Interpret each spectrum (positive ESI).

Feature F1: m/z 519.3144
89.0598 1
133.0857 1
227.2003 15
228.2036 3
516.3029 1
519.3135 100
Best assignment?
Ranked ion formulas (unconfirmed): C30H47O5S+, score 0.49. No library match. Eluted at 6.9 min.

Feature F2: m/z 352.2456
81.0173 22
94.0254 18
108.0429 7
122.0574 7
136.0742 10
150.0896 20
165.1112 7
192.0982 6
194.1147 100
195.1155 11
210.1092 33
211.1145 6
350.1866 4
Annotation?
Likely formula C18H35NO4 ([M+Na]+, ion C18H35NNaO4+). (p = 0.75). Eluted at 7.2 min.
Peak formulas, by exact mass: 210.1092: C9H17NNaO3+; 194.1147: C9H17NNaO2+; 165.1112: C7H17O4+; 150.0896: C7H13NNaO+; 122.0574: C5H9NNaO+; 94.0254: C3H5NNaO+; 81.0173: CH5O4+
Structure candidates for C18H35NO4 [M+Na]+, most likely first: CCCCCCCCC1OOC(CCCCCCCC(N)=O)O1 (in silico), p=19%; none of these, p=81%

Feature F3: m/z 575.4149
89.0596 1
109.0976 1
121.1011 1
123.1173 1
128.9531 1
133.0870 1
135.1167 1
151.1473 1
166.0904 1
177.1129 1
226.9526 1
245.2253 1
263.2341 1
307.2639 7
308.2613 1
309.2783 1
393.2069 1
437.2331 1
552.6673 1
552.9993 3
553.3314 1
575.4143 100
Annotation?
Low-mass fragments fit 135.1167 C10H15+, 123.1173 C9H15+, 121.1011 C9H13+, 89.0596 C4H9O2+. Commonly read as 89.0596 (polyethylene glycol unit), though other structures fit. No formula scored well. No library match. Eluted at 7.8 min.

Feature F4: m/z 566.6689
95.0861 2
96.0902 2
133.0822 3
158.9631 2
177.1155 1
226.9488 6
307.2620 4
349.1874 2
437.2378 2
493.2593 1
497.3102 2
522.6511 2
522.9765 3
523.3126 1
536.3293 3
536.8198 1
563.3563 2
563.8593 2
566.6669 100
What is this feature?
Likely inorganic or metal-containing ion. A better scan would help confirm this. (p = 0.78). Eluted at 7.5 min.

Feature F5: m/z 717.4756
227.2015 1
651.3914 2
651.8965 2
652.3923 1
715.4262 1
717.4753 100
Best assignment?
Ion formula probably C44H66N2O4P+. A better scan would help confirm this. Eluted at 6.8 min.

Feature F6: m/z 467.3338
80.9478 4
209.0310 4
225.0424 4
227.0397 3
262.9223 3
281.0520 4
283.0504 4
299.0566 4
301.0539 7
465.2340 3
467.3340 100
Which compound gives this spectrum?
Likely siloxane background ion. A better scan would help confirm this. (p = 0.93). Eluted at 7.7 min.

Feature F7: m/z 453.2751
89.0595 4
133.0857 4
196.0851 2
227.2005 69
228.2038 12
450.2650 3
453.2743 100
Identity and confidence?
Tentatively Repaglinide, CCOc1cc(CC(=O)NC(CC(C)C)c2ccccc2N2CCCCC2)ccc1C(=O)O (C27H36N2O4, [M+H]+). A better scan would help confirm this. (p = 0.56). Eluted at 6.9 min.
Peak formulas, by exact mass: 453.2743: precursor; 227.2005: C14H27O2+
Structure candidates for C27H36N2O4 [M+H]+, most likely first: Repaglinide, CCOc1cc(CC(=O)NC(CC(C)C)c2ccccc2N2CCCCC2)ccc1C(=O)O, p=56%; none of these, p=44%

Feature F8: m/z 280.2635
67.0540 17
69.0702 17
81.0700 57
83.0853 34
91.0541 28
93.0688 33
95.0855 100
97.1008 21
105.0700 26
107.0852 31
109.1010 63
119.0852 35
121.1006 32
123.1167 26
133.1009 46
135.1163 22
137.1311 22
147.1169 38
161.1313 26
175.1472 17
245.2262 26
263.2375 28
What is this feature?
Tentatively the lipid FA 18:2 amide (C18H33NO, [M+H]+). (p = 0.56). Eluted at 7.4 min.
Peak formulas, by exact mass: 263.2375: C18H31O+ loss of NH3; 245.2262: C18H29+ loss of H2O + NH3; 147.1169: C11H15+; 135.1163: C10H15+; 133.1009: C10H13+; 123.1167: C9H15+; 121.1006: C9H13+; 119.0852: C9H11+; 109.1010: C8H13+; 107.0852: C8H11+; 105.0700: C8H9+; 97.1008: C7H13+; 95.0855: C7H11+; 93.0688: C7H9+; 91.0541: C7H7+; 83.0853: C6H11+; 81.0700: C6H9+; 69.0702: C5H9+; 67.0540: C5H7+

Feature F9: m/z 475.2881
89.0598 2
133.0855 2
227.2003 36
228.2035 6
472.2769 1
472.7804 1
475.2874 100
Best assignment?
Low-mass fragments fit 133.0855 C6H13O3+, 89.0598 C4H9O2+. Ranked ion formulas (unconfirmed): C28H43O4S+, score 0.20. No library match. Eluted at 6.9 min.

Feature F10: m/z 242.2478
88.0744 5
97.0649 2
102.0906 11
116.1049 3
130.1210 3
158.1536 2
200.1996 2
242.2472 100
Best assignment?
Likely formula C15H31NO ([M+H]+, ion C15H32NO+). A better scan would help confirm this. (p = 0.86). Eluted at 7.3 min.
Peak formulas, by exact mass: 242.2472: precursor; 158.1536: C9H20NO+ loss of C6H12; 102.0906: C5H12NO+; 97.0649: C6H9O+
Structure candidates for C15H31NO [M+H]+, most likely first: N-heptyloctanamide, CCCCCCCNC(=O)CCCCCCC, p=29%; Pentadecanamide, CCCCCCCCCCCCCCC(N)=O, p=14%; N-tridecylacetamide, CCCCCCCCCCCCCNC(C)=O, p=11%; N-undecylbutanamide, CCCCCCCCCCCNC(=O)CCC, p=3%; none of these, p=43%

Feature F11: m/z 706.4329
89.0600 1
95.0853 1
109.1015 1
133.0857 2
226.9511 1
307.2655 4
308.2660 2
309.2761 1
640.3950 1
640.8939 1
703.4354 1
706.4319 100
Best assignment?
Low-mass fragments fit 133.0857 C6H13O3+, 109.1015 C8H13+, 95.0853 C7H11+, 89.0600 C4H9O2+. Commonly read as 133.0857 (polyethylene glycol unit), 89.0600 (polyethylene glycol unit), though other structures fit. No formula scored well. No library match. Eluted at 7.5 min.

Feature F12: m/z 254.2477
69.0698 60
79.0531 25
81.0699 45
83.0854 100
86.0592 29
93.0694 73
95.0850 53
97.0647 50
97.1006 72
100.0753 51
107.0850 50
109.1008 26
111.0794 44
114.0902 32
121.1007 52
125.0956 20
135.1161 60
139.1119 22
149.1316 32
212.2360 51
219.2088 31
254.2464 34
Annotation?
Likely formula C16H31NO ([M+H]+, ion C16H32NO+). Likely class: Fatty Acyls. (p = 0.73). Eluted at 7.2 min.
Peak formulas, by exact mass: 254.2464: precursor; 139.1119: C9H15O+; 135.1161: C10H15+; 125.0956: C8H13O+; 121.1007: C9H13+; 114.0902: C6H12NO+; 111.0794: C7H11O+; 109.1008: C8H13+; 107.0850: C8H11+; 100.0753: C5H10NO+; 97.1006: C7H13+; 97.0647: C6H9O+; 95.0850: C7H11+; 93.0694: C7H9+; 86.0592: C4H8NO+; 83.0854: C6H11+; 81.0699: C6H9+; 69.0698: C5H9+

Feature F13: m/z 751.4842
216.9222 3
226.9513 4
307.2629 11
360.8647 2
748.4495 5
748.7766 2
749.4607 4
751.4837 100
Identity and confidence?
Ion formula probably C36H72NaO14+. A better scan would help confirm this. Eluted at 7.1 min.

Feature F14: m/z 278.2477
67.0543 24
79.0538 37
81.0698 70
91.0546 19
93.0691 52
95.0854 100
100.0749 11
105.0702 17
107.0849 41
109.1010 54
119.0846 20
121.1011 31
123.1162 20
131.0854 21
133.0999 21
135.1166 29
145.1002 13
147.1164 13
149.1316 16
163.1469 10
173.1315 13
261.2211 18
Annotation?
Likely the lipid FA 18:3 amide (C18H31NO, [M+H]+). (p = 0.72). Eluted at 7.1 min.
Peak formulas, by exact mass: 261.2211: C18H29O+ loss of NH3; 149.1316: C11H17+; 147.1164: C11H15+; 145.1002: C11H13+; 135.1166: C10H15+; 131.0854: C10H11+; 123.1162: C9H15+; 121.1011: C9H13+; 119.0846: C9H11+; 109.1010: C8H13+; 107.0849: C8H11+; 105.0702: C8H9+; 100.0749: C5H10NO+; 95.0854: C7H11+; 93.0691: C7H9+; 91.0546: C7H7+; 81.0698: C6H9+; 79.0538: C6H7+; 67.0543: C5H7+

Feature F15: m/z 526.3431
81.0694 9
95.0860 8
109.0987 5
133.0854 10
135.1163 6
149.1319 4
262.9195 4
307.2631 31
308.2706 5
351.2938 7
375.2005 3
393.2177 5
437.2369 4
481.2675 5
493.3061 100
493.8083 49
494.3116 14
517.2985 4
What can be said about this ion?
Low-mass fragments fit 135.1163 C10H15+, 133.0854 C6H13O3+, 95.0860 C7H11+, 81.0694 C6H9+. No formula scored well. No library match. Eluted at 7.9 min.

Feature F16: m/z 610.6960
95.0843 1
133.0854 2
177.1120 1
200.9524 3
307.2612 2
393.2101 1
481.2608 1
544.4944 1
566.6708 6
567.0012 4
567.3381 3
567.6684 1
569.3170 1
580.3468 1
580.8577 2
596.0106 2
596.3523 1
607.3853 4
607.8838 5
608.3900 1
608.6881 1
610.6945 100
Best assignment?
Low-mass fragments fit 133.0854 C6H13O3+. Commonly read as 133.0854 (polyethylene glycol unit), though other structures fit. No formula scored well. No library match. Eluted at 7.5 min.

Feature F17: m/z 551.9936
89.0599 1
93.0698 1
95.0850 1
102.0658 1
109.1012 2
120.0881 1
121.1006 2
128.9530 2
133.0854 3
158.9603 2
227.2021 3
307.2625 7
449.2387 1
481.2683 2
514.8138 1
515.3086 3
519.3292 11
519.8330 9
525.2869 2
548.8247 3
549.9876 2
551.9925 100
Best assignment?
Low-mass fragments fit 133.0854 C6H13O3+, 121.1006 C9H13+, 109.1012 C8H13+, 102.0658 C3H8N3O+, 95.0850 C7H11+, 93.0698 C7H9+, 89.0599 C4H9O2+. Commonly read as 133.0854 (polyethylene glycol unit), though other structures fit. No formula scored well. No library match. Eluted at 7.5 min.

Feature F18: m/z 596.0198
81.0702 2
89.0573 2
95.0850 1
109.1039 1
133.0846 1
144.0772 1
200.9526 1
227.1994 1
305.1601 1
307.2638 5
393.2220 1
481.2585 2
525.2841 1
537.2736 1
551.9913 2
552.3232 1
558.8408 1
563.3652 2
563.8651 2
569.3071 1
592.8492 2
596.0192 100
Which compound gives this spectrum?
Low-mass fragments fit 95.0850 C7H11+, 81.0702 C6H9+. No formula scored well. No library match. Eluted at 7.5 min.

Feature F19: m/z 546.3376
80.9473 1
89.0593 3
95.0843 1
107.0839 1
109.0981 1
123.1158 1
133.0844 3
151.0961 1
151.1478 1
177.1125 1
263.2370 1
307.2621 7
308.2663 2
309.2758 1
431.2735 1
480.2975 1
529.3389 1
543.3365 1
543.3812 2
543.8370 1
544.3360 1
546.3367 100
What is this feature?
Low-mass fragments fit 151.1478 C11H19+, 89.0593 C4H9O2+. Commonly read as 89.0593 (polyethylene glycol unit), though other structures fit. No formula scored well. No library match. Eluted at 6.8 min.

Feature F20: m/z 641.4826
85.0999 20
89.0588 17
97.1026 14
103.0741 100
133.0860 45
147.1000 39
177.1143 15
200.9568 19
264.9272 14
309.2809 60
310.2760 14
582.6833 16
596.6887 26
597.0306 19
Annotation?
Ion formula probably C33H69O11+. Eluted at 7.7 min.

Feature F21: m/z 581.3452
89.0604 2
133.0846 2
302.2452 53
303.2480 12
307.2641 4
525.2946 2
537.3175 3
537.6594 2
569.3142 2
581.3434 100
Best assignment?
Ion formula probably C33H54ClO4S+. A better scan would help confirm this. (p = 0.74). Eluted at 7.5 min.
Peak formulas, by exact mass: 581.3434: precursor; 537.3175: C31H50ClO3S+ loss of C2H4O

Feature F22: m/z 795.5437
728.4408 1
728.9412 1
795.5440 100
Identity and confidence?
Ion formula probably C39H80NaO14+. This ion alone may not settle the call. Eluted at 7.6 min.

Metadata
Source given for the study: Marine Sediment
Acquired on: impact
Sample: extract: 50% methanol; material: marine reef sediment; method: C18 RP-UHPLC, positive mode, Bruker maXis Impact
Project: SEED Sediment Samples Dec 2018
Accession: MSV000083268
